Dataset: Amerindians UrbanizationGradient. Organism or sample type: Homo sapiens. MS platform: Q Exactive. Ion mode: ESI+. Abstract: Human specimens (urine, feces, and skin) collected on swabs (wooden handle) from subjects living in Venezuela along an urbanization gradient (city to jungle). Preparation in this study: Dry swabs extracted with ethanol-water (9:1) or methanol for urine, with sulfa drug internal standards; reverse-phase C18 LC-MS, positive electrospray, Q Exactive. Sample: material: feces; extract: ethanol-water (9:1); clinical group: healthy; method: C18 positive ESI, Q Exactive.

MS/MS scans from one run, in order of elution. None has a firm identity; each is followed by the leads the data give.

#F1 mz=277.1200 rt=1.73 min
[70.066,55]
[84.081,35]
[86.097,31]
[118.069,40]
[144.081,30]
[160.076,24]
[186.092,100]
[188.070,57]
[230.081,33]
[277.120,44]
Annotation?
Ion C14H17N2O4+, likely [M+H]+ of C14H16N2O4; structure open. Estimated probability 0.90.
Annotated peaks: 277.120 C14H17N2O4+ precursor; 230.081 C13H12NO3+ loss of CH5NO; 188.070 C11H10NO2+ loss of C3H7NO2; 186.092 C12H12NO+ loss of C2H5NO3; 160.076 C10H10NO+; 144.081 C10H10N+; 86.097 C5H12N+; 84.081 C5H10N+; 70.066 C4H8N+

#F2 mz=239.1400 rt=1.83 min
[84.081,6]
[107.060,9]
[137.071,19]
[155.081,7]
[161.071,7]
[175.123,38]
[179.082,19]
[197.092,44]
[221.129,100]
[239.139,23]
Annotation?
Composition C12H19N2O3+; not identified further. A better scan would help confirm this. Estimated probability 0.92.
Annotated peaks: 239.139 C12H19N2O3+ precursor; 221.129 C12H17N2O2+ loss of H2O; 197.092 C9H13N2O3+ loss of C3H6; 179.082 C9H11N2O2+ loss of C3H8O; 175.123 C11H15N2+ loss of CH2O2 + H2O; 161.071 C9H9N2O+ loss of C3H10O2; 155.081 C7H11N2O2+ loss of C5H8O; 137.071 C7H9N2O+; 107.060 C6H7N2+; 84.081 C5H10N+

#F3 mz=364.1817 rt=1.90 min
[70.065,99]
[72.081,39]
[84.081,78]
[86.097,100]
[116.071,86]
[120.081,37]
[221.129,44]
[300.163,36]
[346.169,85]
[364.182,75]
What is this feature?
Low-mass fragments fit 120.081 C8H10N+, 116.071 C5H10NO2+, 86.097 C5H12N+, 84.081 C5H10N+, 72.081 C4H10N+, 70.065 C4H8N+. Often a marker: 120.081 (phenylalanine immonium), 86.097 (leucine or isoleucine immonium), 84.081 (lysine or pipecolate immonium); isomers are possible.

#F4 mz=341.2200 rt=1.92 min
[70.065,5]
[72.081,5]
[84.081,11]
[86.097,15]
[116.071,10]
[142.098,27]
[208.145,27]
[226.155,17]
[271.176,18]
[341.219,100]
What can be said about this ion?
Low-mass fragments fit 116.071 C5H10NO2+, 86.097 C5H12N+, 84.081 C5H10N+, 72.081 C4H10N+, 70.065 C4H8N+. Often a marker: 86.097 (leucine or isoleucine immonium), 84.081 (lysine or pipecolate immonium), 70.065 (proline immonium); isomers are possible. Ranked ion formulas (unconfirmed): C16H29N4O4+ 0.46.

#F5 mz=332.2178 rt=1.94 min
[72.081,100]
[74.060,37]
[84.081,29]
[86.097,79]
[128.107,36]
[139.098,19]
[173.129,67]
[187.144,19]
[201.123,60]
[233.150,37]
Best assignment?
Ion C15H30N3O5+, likely [M+H]+ of C15H29N3O5; structure open. Estimated probability 0.97.
Annotated peaks: 233.150 C10H21N2O4+ loss of C5H9NO; 201.123 C9H17N2O3+; 187.144 C9H19N2O2+; 173.129 C8H17N2O2+; 128.107 C7H14NO+; 86.097 C5H12N+; 84.081 C5H10N+; 74.060 C3H8NO+; 72.081 C4H10N+
Possible structures for C15H29N3O5 [M+H]+ (probability): 7% Leu-Thr-Val, CC(C)CC(N)C(=O)NC(C(=O)NC(C(=O)O)C(C)C)C(C)O; 7% Val-Thr-Leu, CC(C)CC(NC(=O)C(NC(=O)C(N)C(C)C)C(C)O)C(=O)O; 86% not listed

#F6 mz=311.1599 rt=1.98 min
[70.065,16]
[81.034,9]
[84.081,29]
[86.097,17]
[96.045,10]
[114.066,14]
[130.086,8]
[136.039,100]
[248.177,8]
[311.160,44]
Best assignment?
Tentative composition C15H23N2O5+. A better scan would help confirm this. Estimated probability 0.69.
Annotated peaks: 311.160 C15H23N2O5+ precursor; 136.039 C7H6NO2+; 130.086 C6H12NO2+; 96.045 C5H6NO+; 86.097 C5H12N+; 84.081 C5H10N+; 81.034 C5H5O+; 70.065 C4H8N+
Possible structures for C15H19NO5 [M+NH4]+ (probability): 12% 2-(2-phenylbutanoylamino)pentanedioic acid, CCC(C(=O)NC(CCC(=O)O)C(=O)O)c1ccccc1; 9% 2-(4-phenylbutanoylamino)pentanedioic acid, O=C(O)CCC(NC(=O)CCCc1ccccc1)C(=O)O; 79% not listed

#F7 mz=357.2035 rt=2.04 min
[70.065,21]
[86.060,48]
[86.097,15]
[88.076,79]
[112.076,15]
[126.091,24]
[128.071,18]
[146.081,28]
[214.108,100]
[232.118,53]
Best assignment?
Low-mass fragments fit 146.081 C6H12NO3+, 88.076 C4H10NO+, 86.097 C5H12N+, 86.060 C4H8NO+, 70.065 C4H8N+. Often a marker: 70.065 (proline immonium); isomers are possible. Ranked ion formulas (unconfirmed): C17H29N2O6+ 0.08.

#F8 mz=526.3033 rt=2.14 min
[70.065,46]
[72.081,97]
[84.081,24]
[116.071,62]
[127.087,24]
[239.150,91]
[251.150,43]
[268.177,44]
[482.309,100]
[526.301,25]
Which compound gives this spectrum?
Low-mass fragments fit 116.071 C5H10NO2+, 84.081 C5H10N+, 72.081 C4H10N+, 70.065 C4H8N+. Often a marker: 84.081 (lysine or pipecolate immonium), 70.065 (proline immonium); isomers are possible.

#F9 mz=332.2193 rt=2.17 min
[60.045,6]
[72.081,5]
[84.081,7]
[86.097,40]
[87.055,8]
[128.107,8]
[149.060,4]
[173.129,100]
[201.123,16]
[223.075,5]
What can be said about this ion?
Tentatively Ser-Ile-Leu, CCC(C)C(NC(=O)C(N)CO)C(=O)NC(CC(C)C)C(=O)O or a related isomer (C15H29N3O5, [M+H]+). Estimated probability 0.51.
Annotated peaks: 201.123 C9H17N2O3+; 173.129 C8H17N2O2+; 149.060 C9H9O2+; 128.107 C7H14NO+; 87.055 C3H7N2O+; 86.097 C5H12N+; 84.081 C5H10N+; 72.081 C4H10N+; 60.045 C2H6NO+
Possible structures for C15H29N3O5 [M+H]+ (probability): 16% Ser-Ile-Ile, CCC(C)C(NC(=O)C(NC(=O)C(N)CO)C(C)CC)C(=O)O; 10% Ser-Ile-Leu, CCC(C)C(NC(=O)C(N)CO)C(=O)NC(CC(C)C)C(=O)O; 4% Ser-Leu-Leu, CC(C)CC(NC(=O)C(CC(C)C)NC(=O)C(N)CO)C(=O)O; 4% Ser-Leu-Ile, CCC(C)C(NC(=O)C(CC(C)C)NC(=O)C(N)CO)C(=O)O; 66% not listed

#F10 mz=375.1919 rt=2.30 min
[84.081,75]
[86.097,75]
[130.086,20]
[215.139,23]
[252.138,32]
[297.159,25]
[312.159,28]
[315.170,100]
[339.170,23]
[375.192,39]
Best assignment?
Ion C20H27N2O5+, likely [M+H]+ of C20H26N2O5; structure open. Estimated probability 0.89.
Annotated peaks: 375.192 C20H27N2O5+ precursor; 339.170 C20H23N2O3+ loss of 2 H2O; 315.170 C18H23N2O3+ loss of C2H4O2; 312.159 C19H22NO3+ loss of CH5NO2; 297.159 C18H21N2O2+ loss of C2H6O3; 252.138 C17H18NO+; 215.139 C10H19N2O3+; 130.086 C6H12NO2+; 86.097 C5H12N+; 84.081 C5H10N+

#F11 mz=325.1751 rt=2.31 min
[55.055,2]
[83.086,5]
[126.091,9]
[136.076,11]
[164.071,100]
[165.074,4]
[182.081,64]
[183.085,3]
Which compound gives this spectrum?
Tentative composition C16H25N2O5+. This spectrum alone may not be enough to confirm it. Estimated probability 0.71.
Annotated peaks: 182.081 C9H12NO3+; 164.071 C9H10NO2+; 136.076 C8H10NO+; 126.091 C7H12NO+; 83.086 C6H11+

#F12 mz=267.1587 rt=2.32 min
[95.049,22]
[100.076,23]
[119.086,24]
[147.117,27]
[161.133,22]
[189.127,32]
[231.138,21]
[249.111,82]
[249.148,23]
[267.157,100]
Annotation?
Precursor loses H2O to 249.148, 2 H2O to 231.138. Low-mass fragments fit 161.133 C12H17+, 147.117 C11H15+, 119.086 C9H11+.

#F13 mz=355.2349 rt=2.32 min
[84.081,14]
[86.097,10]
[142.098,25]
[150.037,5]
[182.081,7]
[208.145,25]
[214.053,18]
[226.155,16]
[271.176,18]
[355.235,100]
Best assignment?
Low-mass fragments fit 86.097 C5H12N+, 84.081 C5H10N+. Often a marker: 86.097 (leucine or isoleucine immonium), 84.081 (lysine or pipecolate immonium); isomers are possible. Ranked ion formulas (unconfirmed): C17H31N4O4+ 0.47.

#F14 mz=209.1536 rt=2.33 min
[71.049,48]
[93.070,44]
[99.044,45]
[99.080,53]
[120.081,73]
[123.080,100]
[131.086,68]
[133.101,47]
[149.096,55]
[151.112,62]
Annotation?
Low-mass fragments fit 93.070 C7H9+, 71.049 C4H7O+.

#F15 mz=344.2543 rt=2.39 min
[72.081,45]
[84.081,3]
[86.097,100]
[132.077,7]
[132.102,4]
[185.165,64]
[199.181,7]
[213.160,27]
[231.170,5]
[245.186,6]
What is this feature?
Tentatively Val-Leu-Ile, CCC(C)C(NC(=O)C(CC(C)C)NC(=O)C(N)C(C)C)C(=O)O or a related isomer (C17H33N3O4, [M+H]+). Estimated probability 0.52.
Annotated peaks: 245.186 C12H25N2O3+ loss of C5H9NO; 231.170 C11H23N2O3+; 213.160 C11H21N2O2+; 199.181 C11H23N2O+; 185.165 C10H21N2O+; 132.102 C6H14NO2+; 132.077 C4H10N3O2+; 86.097 C5H12N+; 72.081 C4H10N+
Possible structures for C17H33N3O4 [M+H]+ (probability): 6% Val-Ile-Ile, CCC(C)C(NC(=O)C(NC(=O)C(N)C(C)C)C(C)CC)C(=O)O; 4% Val-Ile-Leu, CCC(C)C(NC(=O)C(N)C(C)C)C(=O)NC(CC(C)C)C(=O)O; 3% Val-Leu-Ile, CCC(C)C(NC(=O)C(CC(C)C)NC(=O)C(N)C(C)C)C(=O)O; 87% not listed

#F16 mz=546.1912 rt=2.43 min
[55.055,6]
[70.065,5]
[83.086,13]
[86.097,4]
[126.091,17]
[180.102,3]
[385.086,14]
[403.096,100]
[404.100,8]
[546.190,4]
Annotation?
Low-mass fragments fit 83.086 C6H11+, 55.055 C4H7+.

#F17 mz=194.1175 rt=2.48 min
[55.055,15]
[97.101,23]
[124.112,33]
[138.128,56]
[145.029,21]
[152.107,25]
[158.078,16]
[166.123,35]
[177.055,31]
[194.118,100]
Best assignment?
Tentative composition C11H16NO2+. Estimated probability 0.74.
Annotated peaks: 194.118 C11H16NO2+ precursor; 166.123 C10H16NO+ loss of CO; 152.107 C9H14NO+ loss of C2H2O; 138.128 C9H16N+ loss of C2O2; 124.112 C8H14N+ loss of C3H2O2; 97.101 C7H13+ loss of C4H3NO2; 55.055 C4H7+

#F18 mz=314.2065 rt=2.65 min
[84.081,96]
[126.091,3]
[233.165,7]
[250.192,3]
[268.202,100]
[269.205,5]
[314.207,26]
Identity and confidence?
Tentative composition C15H28N3O4+. Estimated probability 0.61.
Annotated peaks: 314.207 C15H28N3O4+ precursor; 268.202 C14H26N3O2+ loss of CH2O2; 233.165 C14H21N2O+ loss of CH7NO3; 84.081 C5H10N+

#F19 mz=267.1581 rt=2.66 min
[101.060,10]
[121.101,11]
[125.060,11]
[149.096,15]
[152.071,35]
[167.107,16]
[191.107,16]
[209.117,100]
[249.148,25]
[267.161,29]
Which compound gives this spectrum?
Ion C15H23O4+, likely [M+H]+ of C15H22O4; structure open. Estimated probability 0.79.
Annotated peaks: 267.161 C15H23O4+ precursor; 249.148 C15H21O3+ loss of H2O; 209.117 C12H17O3+ loss of C3H6O; 191.107 C12H15O2+ loss of C3H8O2; 167.107 C10H15O2+; 149.096 C10H13O+; 125.060 C7H9O2+; 101.060 C5H9O2+

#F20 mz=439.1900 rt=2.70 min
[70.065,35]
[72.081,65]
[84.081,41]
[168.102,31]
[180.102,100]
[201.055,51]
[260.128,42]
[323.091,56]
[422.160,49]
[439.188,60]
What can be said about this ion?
Low-mass fragments fit 84.081 C5H10N+, 72.081 C4H10N+, 70.065 C4H8N+. Often a marker: 84.081 (lysine or pipecolate immonium), 70.065 (proline immonium); isomers are possible.

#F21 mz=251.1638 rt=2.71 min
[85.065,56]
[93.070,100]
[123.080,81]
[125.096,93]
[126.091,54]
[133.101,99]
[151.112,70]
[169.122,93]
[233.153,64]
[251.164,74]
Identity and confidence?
Precursor loses H2O to 233.153. Low-mass fragments fit 93.070 C7H9+.

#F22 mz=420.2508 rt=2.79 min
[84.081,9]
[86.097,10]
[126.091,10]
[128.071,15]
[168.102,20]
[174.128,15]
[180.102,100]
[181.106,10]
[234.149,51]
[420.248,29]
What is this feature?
Tentative composition C22H34N3O5+. Estimated probability 0.76.
Annotated peaks: 420.248 C22H34N3O5+ precursor; 234.149 C14H20NO2+; 180.102 C10H14NO2+; 174.128 C12H16N+; 168.102 C9H14NO2+; 128.071 C6H10NO2+; 126.091 C7H12NO+; 86.097 C5H12N+; 84.081 C5H10N+

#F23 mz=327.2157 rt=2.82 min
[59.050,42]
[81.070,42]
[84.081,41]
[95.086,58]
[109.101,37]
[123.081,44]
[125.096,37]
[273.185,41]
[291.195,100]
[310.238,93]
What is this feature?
Precursor loses 2 H2O to 291.195, 3 H2O to 273.185. Low-mass fragments fit 109.101 C8H13+, 95.086 C7H11+, 84.081 C5H10N+, 81.070 C6H9+, 59.050 C3H7O+. Often a marker: 84.081 (lysine or pipecolate immonium); isomers are possible.

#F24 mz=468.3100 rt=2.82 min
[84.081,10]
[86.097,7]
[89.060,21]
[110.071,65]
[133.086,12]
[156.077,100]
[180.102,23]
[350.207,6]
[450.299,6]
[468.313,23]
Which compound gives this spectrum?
Low-mass fragments fit 89.060 C4H9O2+, 86.097 C5H12N+, 84.081 C5H10N+. Often a marker: 89.060 (polyethylene glycol unit); isomers are possible.

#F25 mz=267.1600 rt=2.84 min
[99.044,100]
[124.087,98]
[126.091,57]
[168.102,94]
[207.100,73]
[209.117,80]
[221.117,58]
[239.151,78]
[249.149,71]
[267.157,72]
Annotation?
Unassigned.

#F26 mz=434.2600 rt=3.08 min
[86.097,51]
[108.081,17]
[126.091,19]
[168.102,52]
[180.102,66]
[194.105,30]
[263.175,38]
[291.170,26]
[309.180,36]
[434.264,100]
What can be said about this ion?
Low-mass fragments fit 108.081 C7H10N+, 86.097 C5H12N+. Often a marker: 86.097 (leucine or isoleucine immonium); isomers are possible.

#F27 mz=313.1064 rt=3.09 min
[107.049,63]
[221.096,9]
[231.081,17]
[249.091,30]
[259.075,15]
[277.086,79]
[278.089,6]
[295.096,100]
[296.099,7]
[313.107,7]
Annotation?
Ion C18H17O5+, likely [M+H]+ of C18H16O5; structure open. Estimated probability 0.85.
Annotated peaks: 313.107 C18H17O5+ precursor; 295.096 C18H15O4+ loss of H2O; 277.086 C18H13O3+ loss of 2 H2O; 259.075 C18H11O2+ loss of 3 H2O; 249.091 C17H13O2+ loss of CH2O2 + H2O; 231.081 C17H11O+ loss of CH6O4; 221.096 C16H13O+ loss of C2H4O4; 107.049 C7H7O+

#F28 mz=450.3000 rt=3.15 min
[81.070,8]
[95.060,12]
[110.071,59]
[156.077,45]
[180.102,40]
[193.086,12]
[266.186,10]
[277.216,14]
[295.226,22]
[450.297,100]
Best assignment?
Low-mass fragments fit 95.060 C5H7N2+, 81.070 C6H9+.

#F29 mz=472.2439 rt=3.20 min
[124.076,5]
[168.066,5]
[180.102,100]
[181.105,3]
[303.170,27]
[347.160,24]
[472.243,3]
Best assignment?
Ion C25H34N3O6+, likely [M+H]+ of C25H33N3O6; structure open. A better scan would help confirm this. Estimated probability 0.81.
Annotated peaks: 472.243 C25H34N3O6+ precursor; 347.160 C18H23N2O5+; 303.170 C17H23N2O3+; 180.102 C10H14NO2+; 168.066 C8H10NO3+; 124.076 C7H10NO+

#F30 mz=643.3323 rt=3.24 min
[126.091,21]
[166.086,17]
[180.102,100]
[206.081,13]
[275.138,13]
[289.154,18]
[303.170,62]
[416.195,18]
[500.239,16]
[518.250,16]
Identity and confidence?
Tentative composition C28H47N6O11+. This spectrum alone may not be enough to confirm it. Estimated probability 0.68.
Annotated peaks: 518.250 C26H36N3O8+; 416.195 C22H28N2O6+•; 303.170 C17H23N2O3+; 289.154 C16H21N2O3+; 275.138 C15H19N2O3+; 206.081 C11H12NO3+; 180.102 C10H14NO2+; 166.086 C9H12NO2+; 126.091 C7H12NO+

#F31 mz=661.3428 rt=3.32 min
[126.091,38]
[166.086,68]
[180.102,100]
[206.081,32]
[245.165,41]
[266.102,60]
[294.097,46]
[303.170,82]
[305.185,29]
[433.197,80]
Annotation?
Tentative composition C33H49N4O10+. Estimated probability 0.50.
Annotated peaks: 433.197 C22H29N2O7+; 305.185 C17H25N2O3+; 303.170 C17H23N2O3+; 294.097 C14H16NO6+; 266.102 C13H16NO5+; 245.165 C15H21N2O+; 206.081 C11H12NO3+; 180.102 C10H14NO2+; 166.086 C9H12NO2+; 126.091 C7H12NO+

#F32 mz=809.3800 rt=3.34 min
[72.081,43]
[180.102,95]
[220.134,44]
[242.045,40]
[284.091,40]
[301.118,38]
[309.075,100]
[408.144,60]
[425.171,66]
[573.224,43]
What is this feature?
Low-mass fragments fit 72.081 C4H10N+.

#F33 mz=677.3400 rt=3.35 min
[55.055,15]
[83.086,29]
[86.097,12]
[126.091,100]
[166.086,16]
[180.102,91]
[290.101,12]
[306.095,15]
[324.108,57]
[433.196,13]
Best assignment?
Low-mass fragments fit 86.097 C5H12N+, 83.086 C6H11+, 55.055 C4H7+.

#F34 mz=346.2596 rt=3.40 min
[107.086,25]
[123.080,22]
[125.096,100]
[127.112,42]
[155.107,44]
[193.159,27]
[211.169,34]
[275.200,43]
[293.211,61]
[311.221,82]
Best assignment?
Ion C18H36NO5+, likely [M+NH4]+ of C18H32O5; structure open. Estimated probability 0.90.
Annotated peaks: 311.221 C18H31O4+ loss of H2O + NH3; 293.211 C18H29O3+ loss of 2 H2O + NH3; 275.200 C18H27O2+ loss of H9NO3; 211.169 C13H23O2+; 155.107 C9H15O2+; 127.112 C8H15O+; 125.096 C8H13O+; 123.080 C8H11O+; 107.086 C8H11+
